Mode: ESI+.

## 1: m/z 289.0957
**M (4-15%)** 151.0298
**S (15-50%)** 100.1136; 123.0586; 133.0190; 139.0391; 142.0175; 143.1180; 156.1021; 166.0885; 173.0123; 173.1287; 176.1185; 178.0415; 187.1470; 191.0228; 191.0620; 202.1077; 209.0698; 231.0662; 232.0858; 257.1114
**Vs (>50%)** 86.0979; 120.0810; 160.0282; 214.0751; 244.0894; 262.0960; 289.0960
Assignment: Low-mass fragments fit 173.1287 C8H17N2O2+, 143.1180 C7H15N2O+, 120.0810 C8H10N+. Possible markers: 120.0810 (phenylalanine immonium). No formula scored well. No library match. Elutes at 0.6 min.

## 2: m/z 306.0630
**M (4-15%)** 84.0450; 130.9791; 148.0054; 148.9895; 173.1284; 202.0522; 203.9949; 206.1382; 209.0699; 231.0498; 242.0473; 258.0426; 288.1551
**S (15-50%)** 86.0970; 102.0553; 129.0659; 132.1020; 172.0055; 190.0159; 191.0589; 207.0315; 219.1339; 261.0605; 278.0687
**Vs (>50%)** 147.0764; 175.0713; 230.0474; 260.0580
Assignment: Losses from the precursor: CO to 278.0687, CH2O2 to 260.0580. Low-mass fragments fit 132.1020 C6H14NO2+, 102.0553 C4H8NO2+, 86.0970 C5H12N+. Possible markers: 86.0970 (leucine or isoleucine immonium). No formula scored well. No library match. Elutes at 0.7 min.

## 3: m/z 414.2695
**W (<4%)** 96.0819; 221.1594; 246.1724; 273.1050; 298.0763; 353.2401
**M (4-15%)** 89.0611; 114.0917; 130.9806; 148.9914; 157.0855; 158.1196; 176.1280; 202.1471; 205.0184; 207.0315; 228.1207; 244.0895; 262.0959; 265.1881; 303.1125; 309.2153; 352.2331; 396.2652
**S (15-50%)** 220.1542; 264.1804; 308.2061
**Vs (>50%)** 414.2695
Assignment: C18H40NO9+; most likely C18H39NO9 as [M+H]+. No structure assigned. This scan alone may not settle the call. Elutes at 0.7 min.
Possible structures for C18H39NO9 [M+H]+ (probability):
OCCOCCOCCNCCOCCOCCOCCOCCOCCO, p=14%
OCCOCCOCCN(CCOCCOCCO)CCOCCOCCO, p=8%
none of these, p=78%

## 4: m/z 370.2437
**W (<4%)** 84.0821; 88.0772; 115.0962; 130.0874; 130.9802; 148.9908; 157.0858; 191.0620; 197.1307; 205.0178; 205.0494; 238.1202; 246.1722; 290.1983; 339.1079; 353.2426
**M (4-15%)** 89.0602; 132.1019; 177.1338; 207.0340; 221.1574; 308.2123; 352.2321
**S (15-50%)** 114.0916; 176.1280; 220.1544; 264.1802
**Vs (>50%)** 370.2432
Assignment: Peaks explained: 220.1544 C10H22NO4+, 176.1280 C8H18NO3+, 114.0916 C6H12NO+. Tentative composition C16H36NO8+. Elutes at 0.7 min.

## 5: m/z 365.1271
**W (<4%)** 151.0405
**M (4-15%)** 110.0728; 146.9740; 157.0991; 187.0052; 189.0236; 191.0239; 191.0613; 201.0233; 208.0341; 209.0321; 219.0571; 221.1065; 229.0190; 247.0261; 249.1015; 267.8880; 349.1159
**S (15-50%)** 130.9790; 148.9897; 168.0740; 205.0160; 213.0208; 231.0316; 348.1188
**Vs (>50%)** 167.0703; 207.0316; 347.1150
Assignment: Main product ions: 347.1150 C18H20ClN2O3+, 207.0316 C10H8ClN2O+, 205.0160 C10H6ClN2O+, 167.0703 C9H11O3+. Tentative composition C18H22ClN2O4+. Elutes at 0.7 min.

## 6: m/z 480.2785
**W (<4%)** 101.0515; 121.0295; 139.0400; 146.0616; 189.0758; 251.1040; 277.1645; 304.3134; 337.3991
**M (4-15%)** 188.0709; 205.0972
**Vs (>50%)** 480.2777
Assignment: C20H43NNaO10+; most likely C20H43NO10 as [M+Na]+. No structure assigned. This ion alone may not settle the call. Elutes at 1.0 min.

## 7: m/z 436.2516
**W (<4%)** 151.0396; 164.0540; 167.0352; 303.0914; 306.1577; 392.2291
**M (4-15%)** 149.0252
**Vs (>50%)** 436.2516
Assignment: Tentative composition C18H39NNaO9+. This ion alone may not settle the call. Elutes at 1.3 min.

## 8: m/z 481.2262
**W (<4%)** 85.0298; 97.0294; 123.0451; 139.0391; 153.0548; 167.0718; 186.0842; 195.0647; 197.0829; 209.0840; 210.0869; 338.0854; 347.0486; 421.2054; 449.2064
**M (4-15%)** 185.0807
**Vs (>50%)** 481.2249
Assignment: Losses from the precursor: C2H4O2 to 421.2054. Tentative composition C19H38NaO12+. This ion alone may not settle the call. Elutes at 1.8 min.

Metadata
Listed for the study as a whole: Homo sapiens, environmental samples
Acquired on: Orbitrap (Q-Exactive)
Study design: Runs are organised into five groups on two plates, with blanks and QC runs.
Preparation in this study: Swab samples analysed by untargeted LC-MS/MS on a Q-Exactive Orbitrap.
Material: swab
Accession: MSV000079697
